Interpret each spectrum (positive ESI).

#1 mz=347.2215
[297.1836,999]
[315.1972,946]
[279.1742,381] "C20H23O+"
[105.0698,251] "C8H9+"
[171.1164,245] "C13H15+"
[213.1278,231] "C15H17O+"
[185.0967,228] "C13H13O+"
[81.0703,223] "C6H9+"
[201.1291,222]
[187.1119,198] "C13H15O+"
[195.1177,187]
[145.1014,187] "C11H13+"
[119.0855,185] "C9H11+"
[329.1886,185]
[169.1009,182] "C13H13+"
[185.1322,180] "C14H17+"
[123.0808,180] "C8H11O+"
[155.0855,180] "C12H11+"
Identity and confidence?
The ion is C21H31O4+. Retention 10.4 min. Energy setting: 32.

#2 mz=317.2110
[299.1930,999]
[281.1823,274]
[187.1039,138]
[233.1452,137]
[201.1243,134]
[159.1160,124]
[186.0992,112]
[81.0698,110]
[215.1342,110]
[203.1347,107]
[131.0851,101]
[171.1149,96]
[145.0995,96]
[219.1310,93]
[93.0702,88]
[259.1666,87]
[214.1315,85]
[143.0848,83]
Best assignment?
Low-mass fragments fit 131.0851 C10H11+, 93.0702 C7H9+, 81.0698 C6H9+. No confident formula. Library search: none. The spectrum may be mixed. Retention 10.4 min. Energy setting: 32.

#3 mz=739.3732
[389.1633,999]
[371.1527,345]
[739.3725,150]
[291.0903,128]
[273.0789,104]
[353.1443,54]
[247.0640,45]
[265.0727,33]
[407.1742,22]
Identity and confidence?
No confident formula. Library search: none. Retention 10.4 min. Energy setting: 32.

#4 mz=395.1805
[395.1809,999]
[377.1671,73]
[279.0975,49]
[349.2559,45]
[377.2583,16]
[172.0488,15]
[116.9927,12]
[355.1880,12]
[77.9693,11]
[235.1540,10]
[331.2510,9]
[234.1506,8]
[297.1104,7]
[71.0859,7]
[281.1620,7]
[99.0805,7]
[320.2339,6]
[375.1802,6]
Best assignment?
Low-mass fragments fit 99.0805 C6H11O+, 71.0859 C5H11+. No confident formula. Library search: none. Retention 10.4 min. Energy setting: 32.

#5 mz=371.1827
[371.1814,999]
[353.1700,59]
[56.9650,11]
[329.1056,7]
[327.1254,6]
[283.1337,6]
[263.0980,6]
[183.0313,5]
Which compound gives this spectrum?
Tentative composition C20H28NaO5+. A better scan would help confirm this. Retention 10.4 min. Energy setting: 32.

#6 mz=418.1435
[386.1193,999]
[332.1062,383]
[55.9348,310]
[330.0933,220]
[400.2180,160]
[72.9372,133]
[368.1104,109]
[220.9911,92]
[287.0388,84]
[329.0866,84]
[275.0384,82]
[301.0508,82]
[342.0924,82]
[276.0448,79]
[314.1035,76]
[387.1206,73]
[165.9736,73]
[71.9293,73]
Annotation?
Probably not a sample metabolite as such: iron adduct ion, FeC18H33NO4Cl+. Retention 10.4 min. Energy setting: 32.

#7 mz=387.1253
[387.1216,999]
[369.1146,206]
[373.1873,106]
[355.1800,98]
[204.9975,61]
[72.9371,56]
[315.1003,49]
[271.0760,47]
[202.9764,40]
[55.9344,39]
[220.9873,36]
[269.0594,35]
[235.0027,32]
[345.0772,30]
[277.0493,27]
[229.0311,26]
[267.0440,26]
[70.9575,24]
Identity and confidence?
Neutral losses: H2O to 369.1146. No confident formula. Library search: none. Retention 10.4 min. Energy setting: 32.

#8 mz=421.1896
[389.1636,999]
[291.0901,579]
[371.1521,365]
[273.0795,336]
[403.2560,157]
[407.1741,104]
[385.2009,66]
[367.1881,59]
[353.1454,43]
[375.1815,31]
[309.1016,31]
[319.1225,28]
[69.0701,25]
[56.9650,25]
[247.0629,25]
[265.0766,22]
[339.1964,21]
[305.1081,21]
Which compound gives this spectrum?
Neutral losses: CH4O to 389.1636. Tentative formulas, best first: C21H30N2O5P+, score 0.12. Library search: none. Retention 10.4 min. Energy setting: 32.

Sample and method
Organism: Homo sapiens
MS platform: Thermo Q Exactive HF-X Orbitrap
Study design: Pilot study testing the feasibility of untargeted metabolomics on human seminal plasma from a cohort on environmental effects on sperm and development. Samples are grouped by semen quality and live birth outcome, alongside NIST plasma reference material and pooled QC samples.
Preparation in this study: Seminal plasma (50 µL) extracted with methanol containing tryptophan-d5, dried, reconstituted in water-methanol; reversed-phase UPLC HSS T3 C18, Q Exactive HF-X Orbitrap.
Material: seminal plasma
Clinical group: normal semen quality
Birth outcome: Not-live birth
Sample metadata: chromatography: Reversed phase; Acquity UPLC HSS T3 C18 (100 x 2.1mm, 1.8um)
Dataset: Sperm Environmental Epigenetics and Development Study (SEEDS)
